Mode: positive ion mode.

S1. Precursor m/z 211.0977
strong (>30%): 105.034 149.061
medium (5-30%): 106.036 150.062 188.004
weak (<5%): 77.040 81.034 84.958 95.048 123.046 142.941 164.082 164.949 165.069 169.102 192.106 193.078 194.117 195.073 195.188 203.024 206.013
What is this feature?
Likely 2-(2-Hydroxyethoxy)ethyl benzoate, O=C(OCCOCCO)c1ccccc1 (C11H14O4, [M+H]+). Likely class: Benzene and substituted derivatives. This scan alone may not settle the call. Observed at 40 s.
Peaks: 105.034: C7H5O+ benzoyl; 149.061: C9H9O2+ (*CCOC(=O)c1ccccc1)
Candidates for C11H14O4 [M+H]+, with the chance of each: 2-(2-Hydroxyethoxy)ethyl benzoate, O=C(OCCOCCO)c1ccccc1 (0.77); other (0.23)

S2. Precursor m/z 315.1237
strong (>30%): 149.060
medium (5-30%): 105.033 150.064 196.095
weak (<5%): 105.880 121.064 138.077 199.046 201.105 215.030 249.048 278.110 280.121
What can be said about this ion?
Likely formula C18H18O5 ([M+H]+, ion C18H19O5+). This scan alone may not settle the call. Observed at 40 s.
Peaks: 105.033: C7H5O+; 149.060: C9H9O2+
Candidates for C18H18O5 [M+H]+, with the chance of each: Diethylene glycol dibenzoate, O=C(OCCOCCOC(=O)c1ccccc1)c1ccccc1 (0.31); other (0.69)

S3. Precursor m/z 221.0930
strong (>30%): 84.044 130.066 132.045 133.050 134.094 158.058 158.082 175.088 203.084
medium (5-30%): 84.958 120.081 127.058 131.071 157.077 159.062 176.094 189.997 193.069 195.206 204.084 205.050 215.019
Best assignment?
Likely formula C11H12N2O3 ([M+H]+, ion C11H13N2O3+). Observed at 43 s.

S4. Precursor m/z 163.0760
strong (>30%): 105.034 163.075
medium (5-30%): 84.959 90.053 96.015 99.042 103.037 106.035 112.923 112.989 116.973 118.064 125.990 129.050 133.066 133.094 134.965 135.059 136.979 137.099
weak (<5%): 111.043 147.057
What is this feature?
Likely formula C10H10O2 ([M+H]+, ion C10H11O2+). Observed at 43 s.
Peaks: 105.034: C7H5O+ (loss of C3H6O); 163.075: precursor
Candidates, with the chance of each: Allyl benzoate, C=CCOC(=O)c1ccccc1 as [M+H]+ (0.11); 2-hydroxypropyl benzoate, CC(O)COC(=O)c1ccccc1 as [M+H-H2O]+ (0.11); Benzoylacetone, CC(=O)CC(=O)c1ccccc1 as [M+H]+ (0.09); other (0.69)

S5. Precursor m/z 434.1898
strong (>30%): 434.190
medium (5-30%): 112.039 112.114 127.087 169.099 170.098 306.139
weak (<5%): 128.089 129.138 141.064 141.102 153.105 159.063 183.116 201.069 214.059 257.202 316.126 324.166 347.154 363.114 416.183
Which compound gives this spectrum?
By mass alone: 170.098 C12H12N+, 129.138 C7H17N2+, 112.039 C5H6NO2+. Observed at 44 s.

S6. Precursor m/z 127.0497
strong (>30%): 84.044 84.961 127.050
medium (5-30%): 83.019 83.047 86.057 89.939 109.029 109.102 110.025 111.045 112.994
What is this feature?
Neutral losses: HNCO to 84.044. Observed at 44 s.

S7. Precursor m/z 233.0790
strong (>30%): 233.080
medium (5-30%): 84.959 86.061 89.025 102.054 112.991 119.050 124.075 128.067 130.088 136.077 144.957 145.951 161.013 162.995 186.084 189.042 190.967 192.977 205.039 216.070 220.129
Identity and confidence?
Ion formula probably C11H14NaO4+. Another ion of the same compound would help confirm this. Some main peaks are unassigned, so the spectrum may be mixed. Observed at 45 s.

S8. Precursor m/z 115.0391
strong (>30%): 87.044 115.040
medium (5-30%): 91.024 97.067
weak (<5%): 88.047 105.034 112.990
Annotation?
Likely formula C5H6O3 ([M+H]+, ion C5H7O3+). Observed at 47 s.
Peaks: 87.044: C4H7O2+ (loss of CO); 115.040: precursor
Candidates, with the chance of each: glutaric anhydride, O=C1CCCC(=O)O1 as [M+H]+ (0.16); Methylsuccinic anhydride, CC1CC(=O)OC1=O as [M+H]+ (0.05); Glutaric acid, O=C(O)CCCC(=O)O as [M+H-H2O]+ (0.04); other (0.75)

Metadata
Species: Homo sapiens
Instrument: maXis
Study design: Fecal metabolomics of infants, comparing those who responded to rotavirus vaccine with those who did not. Stool extracts were profiled by untargeted LC-MS/MS alongside blanks and pooled QC samples.
This injection: extract: 90% ethanol; treatment: antibiotic use: <1 month; material: stool; cesarean delivery: No; clinical group: rotavirus vaccine responder
Project: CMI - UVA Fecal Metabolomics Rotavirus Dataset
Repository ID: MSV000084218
